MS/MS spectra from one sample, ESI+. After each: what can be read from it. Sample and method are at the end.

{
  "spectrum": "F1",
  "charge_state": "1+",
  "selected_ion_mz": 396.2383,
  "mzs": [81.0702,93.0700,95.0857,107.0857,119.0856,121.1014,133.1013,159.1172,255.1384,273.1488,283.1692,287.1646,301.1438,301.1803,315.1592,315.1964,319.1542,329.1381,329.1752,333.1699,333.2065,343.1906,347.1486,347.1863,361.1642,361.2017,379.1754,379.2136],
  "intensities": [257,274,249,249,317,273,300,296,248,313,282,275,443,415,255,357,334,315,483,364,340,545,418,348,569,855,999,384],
  "label": ["C6H9+","C7H9+","C7H11+","C8H11+","C9H11+","C9H13+","C10H13+","C12H15+","","","C19H23O2+","C18H23O3+","C18H21O4+ (loss of C3H13NO2)","C19H25O3+ (loss of C2H9NO3)","C19H23O4+ (loss of C2H11NO2)","C20H27O3+ (loss of CH7NO3)","C18H23O5+ (loss of C3H11NO)","","C20H25O4+ (loss of CH9NO2)","C19H25O5+ (loss of C2H9NO)","C20H29O4+ (loss of CH5NO2)","C21H27O4+ (loss of 2 H2O + NH3)","","C20H27O5+ (loss of CH7NO)","","C21H29O5+ (loss of H2O + NH3)","",""]
}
C21H34NO6+; most likely C21H30O6 as [M+NH4]+. No structure assigned. tR 521 s.

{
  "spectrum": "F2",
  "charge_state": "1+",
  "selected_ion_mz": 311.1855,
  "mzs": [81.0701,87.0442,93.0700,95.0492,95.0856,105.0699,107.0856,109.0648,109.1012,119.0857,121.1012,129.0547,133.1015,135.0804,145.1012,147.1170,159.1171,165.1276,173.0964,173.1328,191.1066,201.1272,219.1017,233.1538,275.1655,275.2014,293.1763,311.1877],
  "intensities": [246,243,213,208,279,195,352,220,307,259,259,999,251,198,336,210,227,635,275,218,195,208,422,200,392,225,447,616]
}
Losses from the precursor: 2 H2O to 275.1655, C6H10O4 to 165.1276. By mass alone: 173.1328 C13H17+, 165.1276 C11H17O+, 159.1171 C12H15+, 147.1170 C11H15+, 145.1012 C11H13+, 135.0804 C9H11O+, 133.1015 C10H13+, 129.0547 C6H9O3+, 121.1012 C9H13+, 119.0857 C9H11+, 109.1012 C8H13+, 109.0648 C7H9O+, 107.0856 C8H11+, 105.0699 C8H9+, 95.0856 C7H11+, 95.0492 C6H7O+, 93.0700 C7H9+, 87.0442 C4H7O2+, 81.0701 C6H9+. tR 526 s.

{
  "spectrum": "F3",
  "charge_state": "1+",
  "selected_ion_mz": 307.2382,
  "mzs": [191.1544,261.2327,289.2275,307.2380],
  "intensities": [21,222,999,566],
  "label": ["","C17H29N2+ (loss of CH2O2)","C18H29N2O+ (loss of H2O)","C18H31N2O2+ precursor"]
}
C18H31N2O2+; most likely C18H30N2O2 as [M+H]+. No structure assigned. tR 527 s.

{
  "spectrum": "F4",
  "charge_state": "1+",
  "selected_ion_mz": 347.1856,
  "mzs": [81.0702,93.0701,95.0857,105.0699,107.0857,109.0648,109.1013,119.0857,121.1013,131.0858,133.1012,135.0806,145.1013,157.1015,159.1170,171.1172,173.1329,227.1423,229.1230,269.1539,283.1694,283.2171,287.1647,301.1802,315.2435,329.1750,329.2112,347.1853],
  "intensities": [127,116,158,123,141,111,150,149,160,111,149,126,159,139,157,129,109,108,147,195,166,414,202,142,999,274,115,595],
  "label": ["C6H9+","C7H9+","C7H11+","C8H9+","C8H11+","C7H9O+","C8H13+","C9H11+","C9H13+","C10H11+","C10H13+","C9H11O+","C11H13+","C12H13+","C12H15+","C13H15+","C13H17+","","C15H17O2+","C18H21O2+ (loss of C2H6O3)","C19H23O2+ (loss of CH2O2 + H2O)","","C18H23O3+ (loss of C2H4O2)","C19H25O3+ (loss of CH2O2)","","C20H25O4+ (loss of H2O)","","C20H27O5+ precursor"]
}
Ion formula C20H27O5+; adduct and structure open. tR 528 s.

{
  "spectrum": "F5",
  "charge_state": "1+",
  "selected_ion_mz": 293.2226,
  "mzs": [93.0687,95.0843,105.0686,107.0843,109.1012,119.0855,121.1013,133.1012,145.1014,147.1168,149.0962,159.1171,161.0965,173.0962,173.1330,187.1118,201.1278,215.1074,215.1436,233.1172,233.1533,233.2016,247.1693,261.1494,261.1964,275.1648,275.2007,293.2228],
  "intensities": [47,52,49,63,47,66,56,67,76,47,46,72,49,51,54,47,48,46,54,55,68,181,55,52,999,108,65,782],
  "label": ["","","","","C8H13+","C9H11+","C9H13+","C10H13+","C11H13+","C11H15+","C10H13O+","C12H15+","C11H13O+","","C13H17+","","C14H17O+ (loss of C3H12N2O)","","C15H19O+ (loss of C2H10N2O)","","C15H21O2+ (loss of C2H8N2)","C15H25N2+ (loss of C2H4O2)","C16H23O2+ (loss of CH6N2)","","C16H25N2O+ (loss of CH4O)","","","C17H29N2O2+ precursor"]
}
C17H29N2O2+; most likely C17H28N2O2 as [M+H]+. No structure assigned. tR 530 s.

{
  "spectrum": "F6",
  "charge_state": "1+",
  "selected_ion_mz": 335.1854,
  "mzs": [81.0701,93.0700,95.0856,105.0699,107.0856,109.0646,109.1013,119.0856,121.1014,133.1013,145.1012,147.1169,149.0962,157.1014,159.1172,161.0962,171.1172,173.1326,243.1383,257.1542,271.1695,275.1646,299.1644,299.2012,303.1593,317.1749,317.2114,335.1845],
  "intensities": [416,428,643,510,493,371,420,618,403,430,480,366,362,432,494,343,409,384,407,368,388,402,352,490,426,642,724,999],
  "label": ["C6H9+","C7H9+","C7H11+","C8H9+","C8H11+","C7H9O+","C8H13+","C9H11+","C9H13+","C10H13+","C11H13+","C11H15+","C10H13O+","C12H13+","C12H15+","C11H13O+","C13H15+","C13H17+","C16H19O2+ (loss of C3H8O3)","C17H21O2+ (loss of C2H6O3)","C18H23O2+ (loss of CH2O2 + H2O)","C17H23O3+ (loss of C2H4O2)","C19H23O3+ (loss of 2 H2O)","","C18H23O4+ (loss of CH4O)","C19H25O4+ (loss of H2O)","","C19H27O5+ precursor"]
}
Ion formula C19H27O5+; adduct and structure open. tR 534 s.

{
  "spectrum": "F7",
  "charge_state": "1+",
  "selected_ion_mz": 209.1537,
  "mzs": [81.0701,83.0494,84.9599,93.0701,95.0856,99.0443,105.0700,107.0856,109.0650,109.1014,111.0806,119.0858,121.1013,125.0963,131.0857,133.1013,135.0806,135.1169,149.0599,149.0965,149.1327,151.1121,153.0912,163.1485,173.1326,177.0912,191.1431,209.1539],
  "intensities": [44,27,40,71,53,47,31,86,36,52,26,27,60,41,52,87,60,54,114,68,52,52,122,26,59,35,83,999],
  "label": ["C6H9+","C5H7O+","","C7H9+","C7H11+","C5H7O2+","C8H9+","C8H11+","C7H9O+","C8H13+","C7H11O+ (loss of C6H10O)","C9H11+ (loss of C4H10O2)","C9H13+ (loss of C4H8O2)","C8H13O+ (loss of C5H8O)","C10H11+ (loss of C3H10O2)","C10H13+ (loss of C3H8O2)","C9H11O+ (loss of C4H10O)","C10H15+ (loss of C3H6O2)","","C10H13O+ (loss of C3H8O)","C11H17+ (loss of C2H4O2)","C10H15O+ (loss of C3H6O)","C9H13O2+ (loss of C4H8)","C12H19+ (loss of CH2O2)","C13H17+ (loss of 2 H2O)","","C13H19O+ (loss of H2O)","C13H21O2+ precursor"]
}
C13H21O2+; most likely C13H20O2 as [M+H]+. No structure assigned. tR 534 s.
Candidates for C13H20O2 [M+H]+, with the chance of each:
  CC(=O)C=CC12OC1(C)CCCC2(C)C 0.16
  CC1CC=C2C(C)(C)CC(=O)CC2(C)O1 0.05
  CC1=CC(=O)CC(C)(C)C1C=CC(C)O 0.05
  none of these 0.74

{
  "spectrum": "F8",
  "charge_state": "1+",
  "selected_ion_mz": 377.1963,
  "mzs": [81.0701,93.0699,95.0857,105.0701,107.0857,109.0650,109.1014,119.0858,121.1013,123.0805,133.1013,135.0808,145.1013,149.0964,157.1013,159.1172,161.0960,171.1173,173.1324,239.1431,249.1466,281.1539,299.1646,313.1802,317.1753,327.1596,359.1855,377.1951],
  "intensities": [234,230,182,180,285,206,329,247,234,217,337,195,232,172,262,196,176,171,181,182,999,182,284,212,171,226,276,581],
  "label": ["C6H9+","C7H9+","C7H11+","C8H9+","C8H11+","C7H9O+","C8H13+","C9H11+","C9H13+","C8H11O+","C10H13+","C9H11O+","C11H13+","C10H13O+","C12H13+","C12H15+","C11H13O+","C13H15+","C13H17+","C17H19O+","","C19H21O2+ (loss of C2H8O4)","C19H23O3+ (loss of C2H6O3)","C20H25O3+ (loss of CH2O2 + H2O)","C19H25O4+ (loss of C2H4O2)","C20H23O4+ (loss of CH6O2)","C21H27O5+ (loss of H2O)","C21H29O6+ precursor"]
}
C21H29O6+; most likely C21H28O6 as [M+H]+. No structure assigned. tR 535 s.

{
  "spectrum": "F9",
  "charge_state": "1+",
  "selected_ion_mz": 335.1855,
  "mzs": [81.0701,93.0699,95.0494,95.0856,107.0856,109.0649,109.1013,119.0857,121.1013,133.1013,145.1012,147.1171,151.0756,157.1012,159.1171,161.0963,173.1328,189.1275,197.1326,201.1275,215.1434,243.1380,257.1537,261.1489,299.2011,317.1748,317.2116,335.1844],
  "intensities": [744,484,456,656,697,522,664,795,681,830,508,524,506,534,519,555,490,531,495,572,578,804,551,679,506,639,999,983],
  "label": ["C6H9+","C7H9+","C6H7O+","C7H11+","C8H11+","C7H9O+","C8H13+","C9H11+","C9H13+","C10H13+","C11H13+","C11H15+","C9H11O2+","C12H13+","C12H15+","C11H13O+","C13H17+","C13H17O+","C15H17+","C14H17O+","C15H19O+","C16H19O2+ (loss of C3H8O3)","C17H21O2+ (loss of C2H6O3)","C16H21O3+ (loss of C3H6O2)","","C19H25O4+ (loss of H2O)","","C19H27O5+ precursor"]
}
Ion formula C19H27O5+; adduct and structure open. tR 552 s.

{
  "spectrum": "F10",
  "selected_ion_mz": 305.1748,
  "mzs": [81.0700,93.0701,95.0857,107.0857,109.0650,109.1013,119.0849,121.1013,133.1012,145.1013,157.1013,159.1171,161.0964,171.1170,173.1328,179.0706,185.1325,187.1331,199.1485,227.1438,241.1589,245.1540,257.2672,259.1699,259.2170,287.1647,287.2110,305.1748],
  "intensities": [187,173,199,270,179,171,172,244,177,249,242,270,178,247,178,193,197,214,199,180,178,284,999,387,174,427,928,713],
  "label": ["C6H9+","C7H9+","C7H11+","C8H11+","C7H9O+","C8H13+","C9H11+","C9H13+","C10H13+","C11H13+","C12H13+","C12H15+","C11H13O+","C13H15+","C13H17+","C10H11O3+","C14H17+","C10H19O3+","C15H19+","C16H19O+ (loss of C2H6O3)","C17H21O+ (loss of CH2O2 + H2O)","C16H21O2+ (loss of C2H4O2)","","C17H23O2+ (loss of CH2O2)","","C18H23O3+ (loss of H2O)","","C18H25O4+ precursor"]
}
Ion formula C18H25O4+; adduct and structure open. tR 552 s.

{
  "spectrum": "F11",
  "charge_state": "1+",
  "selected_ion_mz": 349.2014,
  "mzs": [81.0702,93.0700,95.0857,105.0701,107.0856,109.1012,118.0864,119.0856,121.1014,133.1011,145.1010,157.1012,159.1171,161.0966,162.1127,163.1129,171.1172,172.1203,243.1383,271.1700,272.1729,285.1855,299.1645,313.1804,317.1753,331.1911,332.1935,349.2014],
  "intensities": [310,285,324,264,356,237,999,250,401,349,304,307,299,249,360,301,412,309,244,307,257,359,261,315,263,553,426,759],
  "label": ["C6H9+","C7H9+","C7H11+","C8H9+","C8H11+","C8H13+","","C9H11+","C9H13+","C10H13+","C11H13+","C12H13+","C12H15+","C11H13O+","","C11H15O+","C13H15+","","C16H19O2+","C18H23O2+ (loss of C2H6O3)","","C19H25O2+ (loss of CH2O2 + H2O)","C19H23O3+ (loss of CH6O2)","C20H25O3+ (loss of 2 H2O)","C19H25O4+ (loss of CH4O)","C20H27O4+ (loss of H2O)","","C20H29O5+ precursor"]
}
C20H29O5+; most likely C20H28O5 as [M+H]+. No structure assigned. tR 554 s.

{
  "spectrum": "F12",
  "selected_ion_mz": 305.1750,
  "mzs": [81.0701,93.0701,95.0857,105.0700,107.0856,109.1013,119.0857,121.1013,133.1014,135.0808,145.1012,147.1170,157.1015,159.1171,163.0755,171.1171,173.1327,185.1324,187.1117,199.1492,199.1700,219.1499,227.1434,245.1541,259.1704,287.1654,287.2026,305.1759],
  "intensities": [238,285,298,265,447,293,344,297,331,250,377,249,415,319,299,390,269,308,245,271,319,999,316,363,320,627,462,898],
  "label": ["C6H9+","C7H9+","C7H11+","C8H9+","C8H11+","C8H13+","C9H11+","C9H13+","C10H13+","C9H11O+","C11H13+","C11H15+","C12H13+","C12H15+","C10H11O2+","C13H15+","C13H17+","C14H17+","C13H15O+","C15H19+","","","C16H19O+ (loss of C2H6O3)","C16H21O2+ (loss of C2H4O2)","C17H23O2+ (loss of CH2O2)","C18H23O3+ (loss of H2O)","","C18H25O4+ precursor"]
}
Ion formula C18H25O4+; adduct and structure open. tR 560 s.

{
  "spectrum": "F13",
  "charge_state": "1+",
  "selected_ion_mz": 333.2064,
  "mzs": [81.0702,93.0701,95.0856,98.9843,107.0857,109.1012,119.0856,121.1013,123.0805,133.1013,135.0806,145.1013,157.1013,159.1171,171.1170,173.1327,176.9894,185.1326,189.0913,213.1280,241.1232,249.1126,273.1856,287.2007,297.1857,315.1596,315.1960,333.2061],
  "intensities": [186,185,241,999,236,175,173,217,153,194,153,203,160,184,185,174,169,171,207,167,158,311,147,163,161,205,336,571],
  "label": ["C6H9+","C7H9+","C7H11+","","C8H11+","C8H13+","C9H11+","C9H13+","C8H11O+","C10H13+","C9H11O+","C11H13+","C12H13+","C12H15+","C13H15+","C13H17+","","C14H17+","C12H13O2+","C15H17O+","","C14H17O4+ (loss of C6H12)","C18H25O2+ (loss of C2H4O2)","C19H27O2+ (loss of CH2O2)","C20H25O2+ (loss of 2 H2O)","","C20H27O3+ (loss of H2O)","C20H29O4+ precursor"]
}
Ion formula C20H29O4+; adduct and structure open. tR 567 s.

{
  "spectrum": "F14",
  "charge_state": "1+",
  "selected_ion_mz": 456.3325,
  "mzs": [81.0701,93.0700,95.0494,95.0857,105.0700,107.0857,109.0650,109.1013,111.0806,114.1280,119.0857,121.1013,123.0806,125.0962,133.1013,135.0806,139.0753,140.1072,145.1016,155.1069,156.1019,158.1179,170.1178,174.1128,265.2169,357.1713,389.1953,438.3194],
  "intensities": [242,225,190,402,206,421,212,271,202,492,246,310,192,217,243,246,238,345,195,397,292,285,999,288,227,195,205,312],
  "label": ["C6H9+","C7H9+","C6H7O+","C7H11+","C8H9+","C8H11+","C7H9O+","C8H13+","C7H11O+","","C9H11+","C9H13+","C8H11O+","C8H13O+","C10H13+","C9H11O+","C8H11O2+","","C11H13+","C9H15O2+","C8H14NO2+","C8H16NO2+","C9H16NO2+","C8H16NO3+","C17H29O2+","","",""]
}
Tentative composition C25H46NO6+. This scan alone may not settle the call. tR 575 s.

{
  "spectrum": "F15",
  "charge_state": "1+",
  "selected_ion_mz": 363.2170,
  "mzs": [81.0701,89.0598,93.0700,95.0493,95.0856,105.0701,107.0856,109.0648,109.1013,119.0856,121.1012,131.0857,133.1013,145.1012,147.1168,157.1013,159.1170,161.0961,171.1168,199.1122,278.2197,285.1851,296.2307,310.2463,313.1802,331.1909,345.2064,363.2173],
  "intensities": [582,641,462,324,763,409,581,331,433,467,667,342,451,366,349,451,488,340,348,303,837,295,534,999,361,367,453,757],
  "label": ["C6H9+","","C7H9+","C6H7O+","C7H11+","C8H9+","C8H11+","C7H9O+","C8H13+","C9H11+","C9H13+","C10H11+","C10H13+","C11H13+","C11H15+","C12H13+","C12H15+","C11H13O+","C13H15+","C14H15O+","","C19H25O2+ (loss of C2H6O3)","","","C20H25O3+ (loss of CH6O2)","C20H27O4+ (loss of CH4O)","C21H29O4+ (loss of H2O)","C21H31O5+ precursor"]
}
C21H31O5+; most likely C21H30O5 as [M+H]+. No structure assigned. tR 579 s.

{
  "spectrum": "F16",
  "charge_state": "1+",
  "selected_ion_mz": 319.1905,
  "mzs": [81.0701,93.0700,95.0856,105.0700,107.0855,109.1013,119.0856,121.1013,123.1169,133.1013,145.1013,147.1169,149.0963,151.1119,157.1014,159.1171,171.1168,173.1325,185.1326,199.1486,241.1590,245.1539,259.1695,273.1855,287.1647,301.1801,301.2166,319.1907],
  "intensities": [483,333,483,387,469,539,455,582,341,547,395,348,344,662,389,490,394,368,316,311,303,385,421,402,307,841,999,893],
  "label": ["C6H9+","C7H9+","C7H11+","C8H9+","C8H11+","C8H13+","C9H11+","C9H13+","C9H15+","C10H13+","C11H13+","C11H15+","C10H13O+","C10H15O+","C12H13+","C12H15+","C13H15+","C13H17+","C14H17+","C15H19+","C17H21O+ (loss of C2H6O3)","C16H21O2+ (loss of C3H6O2)","C17H23O2+ (loss of C2H4O2)","C18H25O2+ (loss of CH2O2)","C18H23O3+ (loss of CH4O)","C19H25O3+ (loss of H2O)","","C19H27O4+ precursor"]
}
Ion formula C19H27O4+; adduct and structure open. tR 580 s.

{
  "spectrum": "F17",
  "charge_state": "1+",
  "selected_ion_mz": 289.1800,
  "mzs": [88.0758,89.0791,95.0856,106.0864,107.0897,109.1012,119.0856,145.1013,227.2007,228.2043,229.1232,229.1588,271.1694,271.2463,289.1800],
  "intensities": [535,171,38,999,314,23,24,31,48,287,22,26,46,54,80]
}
Tentative composition C18H25O3+. Some main peaks are unassigned, so the spectrum may be mixed. tR 586 s.

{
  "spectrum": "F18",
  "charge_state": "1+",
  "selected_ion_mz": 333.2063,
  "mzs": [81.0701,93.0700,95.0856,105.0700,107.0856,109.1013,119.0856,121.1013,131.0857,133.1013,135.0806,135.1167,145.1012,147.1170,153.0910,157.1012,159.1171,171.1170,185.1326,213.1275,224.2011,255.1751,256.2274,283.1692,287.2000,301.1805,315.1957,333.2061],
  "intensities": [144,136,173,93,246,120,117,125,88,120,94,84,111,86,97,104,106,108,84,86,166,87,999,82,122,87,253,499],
  "label": ["C6H9+","C7H9+","C7H11+","C8H9+","C8H11+","C8H13+","C9H11+","C9H13+","C10H11+","C10H13+","C9H11O+","C10H15+","C11H13+","C11H15+","C9H13O2+","C12H13+","C12H15+","C13H15+","C14H17+","C15H17O+","","C18H23O+ (loss of C2H6O3)","","C19H23O2+ (loss of CH6O2)","C19H27O2+ (loss of CH2O2)","C19H25O3+ (loss of CH4O)","C20H27O3+ (loss of H2O)","C20H29O4+ precursor"]
}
Ion formula C20H29O4+; adduct and structure open. tR 591 s.

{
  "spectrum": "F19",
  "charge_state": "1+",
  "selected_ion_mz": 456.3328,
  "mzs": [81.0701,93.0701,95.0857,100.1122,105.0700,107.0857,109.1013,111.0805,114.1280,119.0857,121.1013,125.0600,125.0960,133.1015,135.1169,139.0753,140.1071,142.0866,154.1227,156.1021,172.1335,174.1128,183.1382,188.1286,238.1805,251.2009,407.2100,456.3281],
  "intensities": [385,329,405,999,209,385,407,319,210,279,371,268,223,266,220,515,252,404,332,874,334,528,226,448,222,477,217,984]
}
Candidate ion formulas, none certain: C25H46NO6+ 0.87. If C25H46NO6+: assigned ions: 251.2009 C16H27O2+, 238.1805 C14H24NO2+, 188.1286 C9H18NO3+, 183.1382 C11H19O2+, 174.1128 C8H16NO3+, 172.1335 C9H18NO2+, 156.1021 C8H14NO2+, 154.1227 C9H16NO+, 139.0753 C8H11O2+, 135.1169 C10H15+, 133.1015 C10H13+, 125.0960 C8H13O+, 125.0600 C7H9O2+, 121.1013 C9H13+, 119.0857 C9H11+, 111.0805 C7H11O+, 109.1013 C8H13+, 107.0857 C8H11+, 105.0700 C8H9+, 95.0857 C7H11+, 93.0701 C7H9+, 81.0701 C6H9+. tR 591 s.

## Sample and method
Source given for the study: environmental samples
Mass spectrometer: Q Exactive
Study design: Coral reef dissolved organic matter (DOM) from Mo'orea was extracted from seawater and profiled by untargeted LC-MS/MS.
Setting: coral reef, Mo'orea
Material: seawater DOM (PPL extract)
Method: Q Exactive LC-MS/MS, PPL extract
Study: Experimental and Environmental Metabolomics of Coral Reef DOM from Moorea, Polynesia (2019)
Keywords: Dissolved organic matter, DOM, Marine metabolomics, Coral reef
